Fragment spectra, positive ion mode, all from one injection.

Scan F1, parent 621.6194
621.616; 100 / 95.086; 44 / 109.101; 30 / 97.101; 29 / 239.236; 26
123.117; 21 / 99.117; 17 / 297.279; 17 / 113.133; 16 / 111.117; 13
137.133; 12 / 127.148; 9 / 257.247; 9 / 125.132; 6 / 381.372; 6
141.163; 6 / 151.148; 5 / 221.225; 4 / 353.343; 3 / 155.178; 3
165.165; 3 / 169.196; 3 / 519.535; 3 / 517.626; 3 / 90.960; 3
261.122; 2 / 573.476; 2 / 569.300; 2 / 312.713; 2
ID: Formula candidates: C41H81O3+ (score 0.85, explains 95%). The first would be C41H80O3 as [M+H]+. If C41H81O3+: main product ions: 381.372 C25H49O2+, 353.343 C23H45O2+, 297.279 C19H37O2+, 257.247 C16H33O2+, 239.236 C16H31O+, 221.225 C16H29+, 169.196 C12H25+, 151.148 C11H19+, 141.163 C10H21+, 137.133 C10H17+, 127.148 C9H19+, 125.132 C9H17+, 123.117 C9H15+, 113.133 C8H17+, 111.117 C8H15+, 109.101 C8H13+, 99.117 C7H15+, 97.101 C7H13+, 95.086 C7H11+. Observed at 4043 s.

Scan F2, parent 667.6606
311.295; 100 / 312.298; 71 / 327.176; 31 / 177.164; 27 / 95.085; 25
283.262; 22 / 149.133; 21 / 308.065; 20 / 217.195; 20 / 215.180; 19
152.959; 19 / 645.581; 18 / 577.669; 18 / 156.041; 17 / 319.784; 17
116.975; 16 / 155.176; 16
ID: Low-mass fragments fit 149.133 C11H17+, 95.085 C7H11+. Observed at 4119 s.

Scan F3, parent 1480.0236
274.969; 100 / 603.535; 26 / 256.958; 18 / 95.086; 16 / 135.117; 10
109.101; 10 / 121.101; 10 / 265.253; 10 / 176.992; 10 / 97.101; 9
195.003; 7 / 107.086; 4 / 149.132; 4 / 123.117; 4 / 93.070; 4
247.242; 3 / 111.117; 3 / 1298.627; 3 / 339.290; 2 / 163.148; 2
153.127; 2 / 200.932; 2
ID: Likely formula C81H150O17P2 ([M+Na]+, ion C81H150NaO17P2+). Class: Glycerophospholipids. Observed at 4007 s.
Assigned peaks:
95.086 C7H11+
97.101 C7H13+
107.086 C8H11+
109.101 C8H13+
121.101 C9H13+
135.117 C10H15+
149.132 C11H17+
176.992 C3H7NaO5P+
195.003 C3H9NaO6P+
256.958 C3H8NaO8P2+
265.253 C18H33O+
274.969 C3H10NaO9P2+

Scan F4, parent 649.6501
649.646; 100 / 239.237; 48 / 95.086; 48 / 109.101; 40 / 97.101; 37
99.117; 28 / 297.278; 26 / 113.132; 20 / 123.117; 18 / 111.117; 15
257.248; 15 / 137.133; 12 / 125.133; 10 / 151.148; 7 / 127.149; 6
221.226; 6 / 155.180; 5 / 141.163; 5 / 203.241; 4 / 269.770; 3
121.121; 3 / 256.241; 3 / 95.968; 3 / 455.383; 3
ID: Formula candidates: C43H85O3+ (score 0.85, explains 90%). The first would be C43H84O3 as [M+H]+. If C43H85O3+: fragments: 297.278 C19H37O2+, 257.248 C16H33O2+, 239.237 C16H31O+, 221.226 C16H29+, 155.180 C11H23+, 151.148 C11H19+, 137.133 C10H17+, 127.149 C9H19+, 125.133 C9H17+, 123.117 C9H15+, 113.132 C8H17+, 111.117 C8H15+, 109.101 C8H13+, 99.117 C7H15+, 97.101 C7H13+, 95.086 C7H11+. Observed at 4118 s.

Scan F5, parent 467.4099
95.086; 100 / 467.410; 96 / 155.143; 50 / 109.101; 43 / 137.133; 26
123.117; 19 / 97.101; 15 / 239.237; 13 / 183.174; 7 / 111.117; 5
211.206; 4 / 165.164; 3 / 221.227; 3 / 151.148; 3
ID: Best ion formula, uncertain: C29H55O4+. Class: Glycerolipids. Observed at 4071 s.
Assigned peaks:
95.086 C7H11+
97.101 C7H13+
109.101 C8H13+
111.117 C8H15+
123.117 C9H15+
137.133 C10H17+
155.143 C10H19O+
183.174 C12H23O+
211.206 C14H27O+
239.237 C16H31O+
467.410 C29H55O4+ (precursor)

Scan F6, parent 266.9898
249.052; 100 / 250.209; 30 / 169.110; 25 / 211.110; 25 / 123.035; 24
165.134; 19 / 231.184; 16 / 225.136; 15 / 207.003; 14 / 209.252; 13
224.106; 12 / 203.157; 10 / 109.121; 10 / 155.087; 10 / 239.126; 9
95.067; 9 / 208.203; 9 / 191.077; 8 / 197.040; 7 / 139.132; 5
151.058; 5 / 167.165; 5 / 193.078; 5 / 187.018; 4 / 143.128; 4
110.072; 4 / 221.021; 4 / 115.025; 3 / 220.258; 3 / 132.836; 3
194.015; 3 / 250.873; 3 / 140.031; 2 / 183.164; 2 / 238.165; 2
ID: Reads as inorganic or metal-containing ion. A better scan would help confirm this. Observed at 4085 s.

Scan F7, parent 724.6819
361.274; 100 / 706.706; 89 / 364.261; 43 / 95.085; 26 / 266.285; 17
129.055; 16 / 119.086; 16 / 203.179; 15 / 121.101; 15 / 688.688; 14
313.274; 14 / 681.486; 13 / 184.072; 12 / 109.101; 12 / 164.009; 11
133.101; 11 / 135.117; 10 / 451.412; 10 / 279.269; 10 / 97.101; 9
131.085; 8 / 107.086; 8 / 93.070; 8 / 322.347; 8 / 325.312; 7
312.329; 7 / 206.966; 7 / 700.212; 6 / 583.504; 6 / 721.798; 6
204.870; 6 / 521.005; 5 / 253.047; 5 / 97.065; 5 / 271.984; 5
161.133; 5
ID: Best ion formula, uncertain: C45H90NO5+. Observed at 4034 s.
Assigned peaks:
93.070 C7H9+
95.085 C7H11+
97.065 C6H9O+
97.101 C7H13+
107.086 C8H11+
109.101 C8H13+
119.086 C9H11+
121.101 C9H13+
129.055 C6H9O3+
131.085 C10H11+
133.101 C10H13+
135.117 C10H15+
161.133 C12H17+
184.072 C9H12O4+•
203.179 C15H23+
266.285 C18H36N+
279.269 C19H35O+
313.274 C19H37O3+
322.347 C22H44N+
361.274 C23H37O3+

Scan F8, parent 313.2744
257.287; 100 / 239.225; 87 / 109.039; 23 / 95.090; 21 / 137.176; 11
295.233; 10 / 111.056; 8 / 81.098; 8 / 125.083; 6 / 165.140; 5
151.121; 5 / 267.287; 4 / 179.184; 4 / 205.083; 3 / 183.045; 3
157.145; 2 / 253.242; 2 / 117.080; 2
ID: Ion formula C19H37O3+; adduct and structure open. A better scan would help confirm this. Some main peaks are unassigned, so the spectrum may be mixed. Observed at 4043 s.

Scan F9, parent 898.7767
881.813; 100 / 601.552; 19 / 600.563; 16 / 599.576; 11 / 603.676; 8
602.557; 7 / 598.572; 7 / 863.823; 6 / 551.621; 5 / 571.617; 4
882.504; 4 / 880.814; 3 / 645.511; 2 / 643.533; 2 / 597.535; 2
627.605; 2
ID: Best ion formula, uncertain: C57H102NO6+. The selected precursor is its M+2 isotope peak. Observed at 4120 s.

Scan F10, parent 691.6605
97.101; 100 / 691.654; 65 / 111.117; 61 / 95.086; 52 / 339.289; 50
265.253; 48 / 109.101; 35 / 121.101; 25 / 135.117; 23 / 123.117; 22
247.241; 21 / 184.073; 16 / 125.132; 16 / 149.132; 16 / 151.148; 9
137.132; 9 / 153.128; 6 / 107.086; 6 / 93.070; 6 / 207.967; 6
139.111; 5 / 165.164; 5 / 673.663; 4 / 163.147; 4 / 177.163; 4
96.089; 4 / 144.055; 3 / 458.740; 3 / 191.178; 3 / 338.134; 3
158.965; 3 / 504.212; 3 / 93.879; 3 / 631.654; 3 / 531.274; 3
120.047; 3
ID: Formula candidates: C45H87O4+ (score 0.85, explains 95%). The first would be C45H86O4 as [M+H]+. If C45H87O4+: main product ions: 339.289 C21H39O3+, 265.253 C18H33O+, 247.241 C18H31+, 165.164 C12H21+, 153.128 C10H17O+, 151.148 C11H19+, 149.132 C11H17+, 137.132 C10H17+, 135.117 C10H15+, 125.132 C9H17+, 123.117 C9H15+, 121.101 C9H13+, 111.117 C8H15+, 109.101 C8H13+, 107.086 C8H11+, 97.101 C7H13+, 95.086 C7H11+, 93.070 C7H9+. Observed at 4045 s.

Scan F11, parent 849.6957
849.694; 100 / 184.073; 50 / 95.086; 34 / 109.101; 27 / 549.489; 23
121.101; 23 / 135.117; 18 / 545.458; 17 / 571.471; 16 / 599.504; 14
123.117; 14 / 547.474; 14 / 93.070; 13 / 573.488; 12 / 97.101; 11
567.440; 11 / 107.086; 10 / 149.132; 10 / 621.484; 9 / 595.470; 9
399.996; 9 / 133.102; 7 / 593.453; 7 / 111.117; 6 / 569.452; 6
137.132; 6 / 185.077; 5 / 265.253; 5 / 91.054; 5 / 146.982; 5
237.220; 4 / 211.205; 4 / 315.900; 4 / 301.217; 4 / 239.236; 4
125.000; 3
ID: Low-mass fragments fit 149.132 C11H17+, 137.132 C10H17+, 135.117 C10H15+, 133.102 C10H13+, 123.117 C9H15+, 121.101 C9H13+, 111.117 C8H15+, 109.101 C8H13+, 107.086 C8H11+, 97.101 C7H13+, 95.086 C7H11+, 93.070 C7H9+, 91.054 C7H7+. Observed at 4108 s.

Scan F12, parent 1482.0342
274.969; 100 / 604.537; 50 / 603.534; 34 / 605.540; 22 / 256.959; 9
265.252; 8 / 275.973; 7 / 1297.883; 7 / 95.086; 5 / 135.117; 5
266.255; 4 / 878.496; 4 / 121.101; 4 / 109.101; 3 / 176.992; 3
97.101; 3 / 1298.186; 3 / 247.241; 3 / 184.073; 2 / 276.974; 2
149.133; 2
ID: Best ion formula, uncertain: C81H150NaO17P2+. The selected precursor is its M+2 isotope peak. Observed at 3999 s.

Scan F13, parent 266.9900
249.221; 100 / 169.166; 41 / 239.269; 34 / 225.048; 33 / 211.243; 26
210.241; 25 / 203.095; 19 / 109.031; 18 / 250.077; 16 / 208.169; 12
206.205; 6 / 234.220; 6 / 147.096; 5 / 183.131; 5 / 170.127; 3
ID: Reads as inorganic or metal-containing ion. A better scan would help confirm this. Observed at 4015 s.

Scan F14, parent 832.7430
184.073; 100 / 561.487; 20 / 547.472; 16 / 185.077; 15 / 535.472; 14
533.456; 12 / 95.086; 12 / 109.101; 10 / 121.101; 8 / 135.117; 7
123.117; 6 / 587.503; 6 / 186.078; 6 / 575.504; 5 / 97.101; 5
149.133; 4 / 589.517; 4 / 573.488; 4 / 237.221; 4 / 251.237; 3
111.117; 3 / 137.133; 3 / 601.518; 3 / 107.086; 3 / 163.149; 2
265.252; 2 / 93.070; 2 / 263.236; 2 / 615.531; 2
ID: Low-mass fragments fit 135.117 C10H15+, 123.117 C9H15+, 121.101 C9H13+, 109.101 C8H13+, 95.086 C7H11+. Observed at 4117 s.

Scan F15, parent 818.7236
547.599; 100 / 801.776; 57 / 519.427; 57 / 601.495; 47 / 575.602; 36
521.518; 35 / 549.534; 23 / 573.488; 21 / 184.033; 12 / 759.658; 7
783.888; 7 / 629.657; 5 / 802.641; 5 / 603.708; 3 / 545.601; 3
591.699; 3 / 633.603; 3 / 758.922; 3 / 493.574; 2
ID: Best ion formula, uncertain: C51H96NO6+. Observed at 4083 s.

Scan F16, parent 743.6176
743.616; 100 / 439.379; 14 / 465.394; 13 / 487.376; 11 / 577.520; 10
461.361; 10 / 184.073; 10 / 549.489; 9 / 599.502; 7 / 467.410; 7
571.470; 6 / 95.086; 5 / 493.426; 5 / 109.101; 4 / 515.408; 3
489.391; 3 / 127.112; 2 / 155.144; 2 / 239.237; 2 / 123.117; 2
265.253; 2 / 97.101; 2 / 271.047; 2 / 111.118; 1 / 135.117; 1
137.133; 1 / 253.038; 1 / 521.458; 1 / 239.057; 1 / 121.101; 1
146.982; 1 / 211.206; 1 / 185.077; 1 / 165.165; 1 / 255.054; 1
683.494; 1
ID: Formula candidates: C47H83O6+ (score 0.65, explains 96%); C42H83N2O8+ (score 0.08, explains 100%). The first would be C47H82O6 as [M+H]+. If C47H83O6+: fragment formulas: 599.502 C39H67O4+, 577.520 C37H69O4+, 571.470 C37H63O4+, 549.489 C35H65O4+, 521.458 C33H61O4+, 515.408 C33H55O4+, 493.426 C31H57O4+, 487.376 C31H51O4+, 467.410 C29H55O4+, 465.394 C29H53O4+, 461.361 C29H49O4+, 439.379 C27H51O4+, 265.253 C18H33O+, 239.237 C16H31O+, 211.206 C14H27O+, 165.165 C12H21+, 155.144 C10H19O+, 137.133 C10H17+, 135.117 C10H15+, 127.112 C8H15O+, 123.117 C9H15+, 121.101 C9H13+, 111.118 C8H15+, 109.101 C8H13+, 97.101 C7H13+, 95.086 C7H11+. Observed at 4002 s.

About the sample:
Organism or sample type: Homo sapiens
Acquired on: LTQ Orbitrap Velos
Preparation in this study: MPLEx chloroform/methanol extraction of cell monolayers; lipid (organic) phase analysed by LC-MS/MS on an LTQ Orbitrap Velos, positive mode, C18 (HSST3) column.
Strain: Calu-3
Extract: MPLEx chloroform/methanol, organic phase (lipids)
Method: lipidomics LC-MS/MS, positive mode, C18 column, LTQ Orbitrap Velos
Time: 12 h
Treatment: mock infection
Material: cultured lung cells, lipid extract
Dataset: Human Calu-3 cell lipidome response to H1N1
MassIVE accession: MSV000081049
